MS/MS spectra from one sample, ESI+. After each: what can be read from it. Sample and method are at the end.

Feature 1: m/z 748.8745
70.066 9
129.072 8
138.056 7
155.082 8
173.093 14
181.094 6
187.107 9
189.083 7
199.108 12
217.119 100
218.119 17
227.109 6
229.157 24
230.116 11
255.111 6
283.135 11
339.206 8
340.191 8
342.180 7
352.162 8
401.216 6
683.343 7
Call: Low-mass fragments fit 155.082 C7H11N2O2+, 70.066 C4H8N+. No formula scored well. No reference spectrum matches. Observed at 220 s.

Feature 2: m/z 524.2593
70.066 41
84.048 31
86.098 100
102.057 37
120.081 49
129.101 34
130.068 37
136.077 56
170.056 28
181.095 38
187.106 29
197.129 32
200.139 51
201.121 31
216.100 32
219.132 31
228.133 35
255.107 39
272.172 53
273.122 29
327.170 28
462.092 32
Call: Low-mass fragments fit 170.056 C6H8N3O3+, 120.081 C8H10N+. Commonly read as 120.081 (phenylalanine immonium), though other structures fit. No formula scored well. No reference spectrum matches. Observed at 199 s.

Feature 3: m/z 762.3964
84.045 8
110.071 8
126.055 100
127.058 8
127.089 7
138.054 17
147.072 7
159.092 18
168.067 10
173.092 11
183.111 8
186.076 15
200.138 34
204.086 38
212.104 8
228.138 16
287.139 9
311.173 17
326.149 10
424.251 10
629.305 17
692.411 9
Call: Low-mass fragments fit 173.092 C7H13N2O3+, 159.092 C10H11N2+, 110.071 C5H8N3+, 84.045 C4H6NO+. Commonly read as 159.092 (tryptophan immonium), though other structures fit. No formula scored well. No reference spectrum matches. Observed at 225 s.

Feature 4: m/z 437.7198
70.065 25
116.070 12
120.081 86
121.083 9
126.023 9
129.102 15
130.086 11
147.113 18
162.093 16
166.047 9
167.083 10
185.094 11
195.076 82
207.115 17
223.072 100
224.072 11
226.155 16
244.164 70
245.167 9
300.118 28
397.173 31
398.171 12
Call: Low-mass fragments fit 147.113 C6H15N2O2+, 130.086 C6H12NO2+, 120.081 C8H10N+, 70.065 C4H8N+. Commonly read as 120.081 (phenylalanine immonium), 70.065 (proline immonium), though other structures fit. No formula scored well. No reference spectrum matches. Observed at 166 s.

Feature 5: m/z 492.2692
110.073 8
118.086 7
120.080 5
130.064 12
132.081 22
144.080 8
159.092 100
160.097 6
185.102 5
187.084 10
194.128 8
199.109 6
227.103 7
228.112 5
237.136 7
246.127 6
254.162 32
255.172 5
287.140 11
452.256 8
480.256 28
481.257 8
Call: Low-mass fragments fit 159.092 C10H11N2+, 132.081 C9H10N+, 118.086 C5H12NO2+. Commonly read as 159.092 (tryptophan immonium), though other structures fit. No formula scored well. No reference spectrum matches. Observed at 217 s.

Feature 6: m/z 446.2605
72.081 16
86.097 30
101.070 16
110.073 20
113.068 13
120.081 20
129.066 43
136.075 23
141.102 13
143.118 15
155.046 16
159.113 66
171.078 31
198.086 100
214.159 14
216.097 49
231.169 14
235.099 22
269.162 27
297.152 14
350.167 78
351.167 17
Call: Low-mass fragments fit 159.113 C7H15N2O2+, 143.118 C7H15N2O+, 129.066 C5H9N2O2+, 120.081 C8H10N+, 72.081 C4H10N+. Commonly read as 120.081 (phenylalanine immonium), though other structures fit. No formula scored well. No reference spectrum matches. Observed at 176 s.

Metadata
Organism: Acinonyx jubatus
MS platform: maXis
Preparation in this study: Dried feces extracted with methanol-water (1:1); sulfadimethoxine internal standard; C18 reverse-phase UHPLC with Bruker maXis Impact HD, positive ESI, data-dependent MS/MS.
Sample: time: DAY 38; method: C18 positive ESI maXis; material: feces; treatment: diet change to new meat diet; health: healthy
Data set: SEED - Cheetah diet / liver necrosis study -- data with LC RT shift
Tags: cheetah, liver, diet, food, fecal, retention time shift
